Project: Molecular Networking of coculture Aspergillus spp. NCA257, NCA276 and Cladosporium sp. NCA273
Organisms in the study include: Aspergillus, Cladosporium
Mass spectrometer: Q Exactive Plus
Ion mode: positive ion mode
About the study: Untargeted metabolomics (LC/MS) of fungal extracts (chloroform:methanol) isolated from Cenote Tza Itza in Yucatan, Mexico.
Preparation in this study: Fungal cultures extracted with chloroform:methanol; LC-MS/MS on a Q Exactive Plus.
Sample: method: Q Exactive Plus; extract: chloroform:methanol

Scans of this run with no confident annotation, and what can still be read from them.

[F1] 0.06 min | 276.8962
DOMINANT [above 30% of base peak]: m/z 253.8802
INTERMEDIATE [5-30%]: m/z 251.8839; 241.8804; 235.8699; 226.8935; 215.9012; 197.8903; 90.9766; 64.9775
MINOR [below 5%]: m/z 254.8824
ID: Reads as inorganic or metal-containing ion. (p = 0.80)

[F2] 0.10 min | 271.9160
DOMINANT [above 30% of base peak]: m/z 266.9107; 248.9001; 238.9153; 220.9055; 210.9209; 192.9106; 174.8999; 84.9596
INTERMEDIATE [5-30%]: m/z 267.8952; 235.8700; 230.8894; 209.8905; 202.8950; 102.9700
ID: Reads as inorganic or metal-containing ion. (p = 0.80)

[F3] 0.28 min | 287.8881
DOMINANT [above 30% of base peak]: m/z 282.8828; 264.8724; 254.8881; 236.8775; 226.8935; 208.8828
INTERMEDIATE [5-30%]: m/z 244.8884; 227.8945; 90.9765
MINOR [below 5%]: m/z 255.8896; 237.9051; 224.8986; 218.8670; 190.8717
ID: Reads as inorganic or metal-containing ion. (p = 0.80)

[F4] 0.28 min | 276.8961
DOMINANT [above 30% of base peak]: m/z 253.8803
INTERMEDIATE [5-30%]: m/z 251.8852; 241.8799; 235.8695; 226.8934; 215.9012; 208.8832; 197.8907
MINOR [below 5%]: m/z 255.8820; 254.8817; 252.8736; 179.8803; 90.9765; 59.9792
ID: Reads as inorganic or metal-containing ion. (p = 0.80)

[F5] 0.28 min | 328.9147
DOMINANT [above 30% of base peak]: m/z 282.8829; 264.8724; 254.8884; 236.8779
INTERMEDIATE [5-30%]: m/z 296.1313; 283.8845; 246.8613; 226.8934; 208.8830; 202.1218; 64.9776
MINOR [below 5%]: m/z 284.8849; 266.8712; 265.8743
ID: Reads as inorganic or metal-containing ion. (p = 0.80)

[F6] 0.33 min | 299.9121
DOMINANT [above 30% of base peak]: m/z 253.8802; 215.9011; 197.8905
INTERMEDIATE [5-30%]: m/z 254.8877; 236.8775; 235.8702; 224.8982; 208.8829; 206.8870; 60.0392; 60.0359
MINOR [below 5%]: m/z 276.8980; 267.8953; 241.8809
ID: Reads as inorganic or metal-containing ion. (p = 0.80)

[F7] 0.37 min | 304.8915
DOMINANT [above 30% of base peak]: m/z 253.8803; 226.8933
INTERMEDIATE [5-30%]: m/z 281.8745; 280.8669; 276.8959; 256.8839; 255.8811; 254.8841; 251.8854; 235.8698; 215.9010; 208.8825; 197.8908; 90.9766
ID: Reads as inorganic or metal-containing ion. (p = 0.80)

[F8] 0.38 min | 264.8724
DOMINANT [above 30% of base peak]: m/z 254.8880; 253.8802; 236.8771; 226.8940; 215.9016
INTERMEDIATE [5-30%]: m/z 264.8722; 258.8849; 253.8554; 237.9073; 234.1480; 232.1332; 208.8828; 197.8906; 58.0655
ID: Reads as inorganic or metal-containing ion. (p = 0.65)

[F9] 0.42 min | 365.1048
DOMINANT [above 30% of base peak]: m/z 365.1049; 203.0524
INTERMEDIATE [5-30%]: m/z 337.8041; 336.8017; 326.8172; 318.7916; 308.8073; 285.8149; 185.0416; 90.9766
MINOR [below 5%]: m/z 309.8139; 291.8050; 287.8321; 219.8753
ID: Ion C12H22NaO11+, likely [M+Na]+ of C12H22O11; structure open.

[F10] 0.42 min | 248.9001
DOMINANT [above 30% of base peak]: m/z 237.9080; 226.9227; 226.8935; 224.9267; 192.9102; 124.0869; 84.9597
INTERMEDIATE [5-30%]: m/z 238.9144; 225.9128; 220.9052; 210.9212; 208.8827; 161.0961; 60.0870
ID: Reads as inorganic or metal-containing ion. (p = 0.80)

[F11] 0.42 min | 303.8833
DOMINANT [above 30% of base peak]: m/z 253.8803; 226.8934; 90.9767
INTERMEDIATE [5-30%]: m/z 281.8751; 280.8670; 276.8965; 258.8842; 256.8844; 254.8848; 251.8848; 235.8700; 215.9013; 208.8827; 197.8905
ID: Reads as inorganic or metal-containing ion. (p = 0.80)

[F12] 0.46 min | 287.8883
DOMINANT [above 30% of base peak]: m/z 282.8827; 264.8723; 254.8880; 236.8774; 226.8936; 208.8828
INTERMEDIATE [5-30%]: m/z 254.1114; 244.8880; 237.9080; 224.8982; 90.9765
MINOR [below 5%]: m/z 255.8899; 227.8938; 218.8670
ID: Reads as inorganic or metal-containing ion. (p = 0.80)

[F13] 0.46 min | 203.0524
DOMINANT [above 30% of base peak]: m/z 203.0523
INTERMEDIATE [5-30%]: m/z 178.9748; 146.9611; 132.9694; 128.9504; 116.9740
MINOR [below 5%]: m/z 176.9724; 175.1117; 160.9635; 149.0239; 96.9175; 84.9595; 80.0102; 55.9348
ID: Likely iron adduct ion: FeC11H15+. (p = 0.77)

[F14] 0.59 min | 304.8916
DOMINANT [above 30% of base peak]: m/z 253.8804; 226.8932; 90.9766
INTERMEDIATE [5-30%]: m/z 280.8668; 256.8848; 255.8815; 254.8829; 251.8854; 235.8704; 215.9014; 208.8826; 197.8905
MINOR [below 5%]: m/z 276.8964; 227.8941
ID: Reads as inorganic or metal-containing ion. (p = 0.80)

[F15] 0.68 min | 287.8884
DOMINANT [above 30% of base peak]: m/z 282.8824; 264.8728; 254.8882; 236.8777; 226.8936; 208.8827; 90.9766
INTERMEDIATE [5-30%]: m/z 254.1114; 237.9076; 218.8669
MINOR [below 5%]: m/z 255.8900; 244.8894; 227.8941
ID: Reads as inorganic or metal-containing ion. (p = 0.80)
